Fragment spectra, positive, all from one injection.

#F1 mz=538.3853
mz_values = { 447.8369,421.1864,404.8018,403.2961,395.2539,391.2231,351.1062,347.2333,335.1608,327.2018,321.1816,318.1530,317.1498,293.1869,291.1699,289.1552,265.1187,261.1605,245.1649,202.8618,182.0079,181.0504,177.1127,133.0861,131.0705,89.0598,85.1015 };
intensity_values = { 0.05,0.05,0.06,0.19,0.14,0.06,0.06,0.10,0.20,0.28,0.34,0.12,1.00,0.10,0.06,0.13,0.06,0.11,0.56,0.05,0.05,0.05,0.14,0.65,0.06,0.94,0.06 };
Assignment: Fragments with one fitting formula: 133.0861 C6H13O3+, 131.0705 C6H11O3+, 89.0598 C4H9O2+, 85.1015 C6H13+. Ranked ion formulas (unconfirmed): C29H52N3O6+ (score 0.18, explains 69%). tR 6.3 min.

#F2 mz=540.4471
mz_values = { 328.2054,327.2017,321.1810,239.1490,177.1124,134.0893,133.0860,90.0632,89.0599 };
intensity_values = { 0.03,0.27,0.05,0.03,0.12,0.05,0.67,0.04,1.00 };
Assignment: [M+NH4]+ of C28H58O8; a weak lead is CCCCCCCCCCCCCCOCCOCCOCCOCCOCCOCCOCCO or something close to it. Likely class: Organooxygen compounds. Confidence 0.60. tR 6.3 min.
Fragment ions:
  327.2017 C14H31O8+
Chance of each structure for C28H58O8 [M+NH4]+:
  CCCCCCCCCCCCCCOCCOCCOCCOCCOCCOCCOCCO (60%)
  none of these (40%)

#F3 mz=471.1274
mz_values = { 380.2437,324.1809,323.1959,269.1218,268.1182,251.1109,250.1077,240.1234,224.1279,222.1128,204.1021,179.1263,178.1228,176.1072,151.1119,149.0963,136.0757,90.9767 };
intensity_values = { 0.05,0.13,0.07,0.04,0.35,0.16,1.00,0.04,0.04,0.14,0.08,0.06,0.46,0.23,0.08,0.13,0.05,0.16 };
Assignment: Fragments with one fitting formula: 151.1119 C10H15O+, 149.0963 C10H13O+, 136.0757 C8H10NO+. tR 6.2 min.

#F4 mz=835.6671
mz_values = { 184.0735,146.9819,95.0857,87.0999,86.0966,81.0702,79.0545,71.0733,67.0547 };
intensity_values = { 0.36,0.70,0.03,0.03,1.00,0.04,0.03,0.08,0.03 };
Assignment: Ion formula probably C47H93N2NaO6P+. Confidence 0.65. tR 6.1 min.
Fragment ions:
  81.0702 C6H9+
  86.0966 C5H12N+
  146.9819 C2H5NaO4P+

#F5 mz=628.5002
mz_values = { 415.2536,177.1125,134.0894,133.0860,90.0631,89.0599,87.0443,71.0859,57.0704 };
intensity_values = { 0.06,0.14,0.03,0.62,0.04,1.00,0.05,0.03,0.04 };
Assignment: [M+NH4]+ of C32H66O10; a weak lead is CCCCCCCCCCCCCCOCCOCCOCCOCCOCCOCCOCCOCCOCCO or something close to it. Confidence 0.65. tR 6.3 min.
Fragment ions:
  57.0704 C4H9+
  87.0443 C4H7O2+
  89.0599 C4H9O2+
  133.0860 C6H13O3+
  177.1125 C8H17O4+
  415.2536 C18H39O10+
Chance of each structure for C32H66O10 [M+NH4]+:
  CCCCCCCCCCCCCCOCCOCCOCCOCCOCCOCCOCCOCCOCCO (65%)
  none of these (35%)

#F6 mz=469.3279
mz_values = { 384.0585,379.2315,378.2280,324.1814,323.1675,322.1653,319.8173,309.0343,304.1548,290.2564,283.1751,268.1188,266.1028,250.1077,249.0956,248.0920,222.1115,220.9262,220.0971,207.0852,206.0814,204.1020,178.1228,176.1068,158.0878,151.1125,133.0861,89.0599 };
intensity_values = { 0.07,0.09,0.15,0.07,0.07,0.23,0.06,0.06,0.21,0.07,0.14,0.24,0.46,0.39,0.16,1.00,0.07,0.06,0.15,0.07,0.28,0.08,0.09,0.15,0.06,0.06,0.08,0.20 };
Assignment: C25H45N2O6+; most likely C25H41NO6 as [M+NH4]+. No structure assigned. This scan alone may not settle the call. Confidence 0.77. tR 6.3 min.
Fragment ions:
  151.1125 C10H15O+
  176.1068 C11H14NO+
  178.1228 C11H16NO+
  204.1020 C12H14NO2+
  206.0814 C11H12NO3+
  220.0971 C12H14NO3+
  248.0920 C13H14NO4+
  250.1077 C13H16NO4+
  268.1188 C13H18NO5+
  324.1814 C17H26NO5+

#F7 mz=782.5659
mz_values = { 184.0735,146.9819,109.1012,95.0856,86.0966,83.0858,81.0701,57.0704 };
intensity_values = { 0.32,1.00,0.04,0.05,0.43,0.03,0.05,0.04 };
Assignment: C42H82NNaO8P+; most likely C42H82NO8P as [M+Na]+. No structure assigned. Confidence 0.73. tR 6.1 min.
Fragment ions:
  57.0704 C4H9+
  81.0701 C6H9+
  86.0966 C5H12N+
  95.0856 C7H11+
  109.1012 C8H13+
  146.9819 C2H5NaO4P+

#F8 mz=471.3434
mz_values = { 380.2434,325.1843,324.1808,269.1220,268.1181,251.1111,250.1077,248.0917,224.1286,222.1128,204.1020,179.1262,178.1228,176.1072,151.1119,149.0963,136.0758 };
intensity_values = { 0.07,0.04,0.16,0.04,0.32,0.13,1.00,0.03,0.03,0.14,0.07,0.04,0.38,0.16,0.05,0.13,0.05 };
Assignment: Fragments with one fitting formula: 151.1119 C10H15O+, 149.0963 C10H13O+, 136.0758 C8H10NO+. Ranked ion formulas (unconfirmed): C25H47N2O6+ (score 0.18, explains 61%). tR 6.3 min.

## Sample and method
Source: Homo sapiens
Acquired on: Q Exactive
Sample: material: human milk
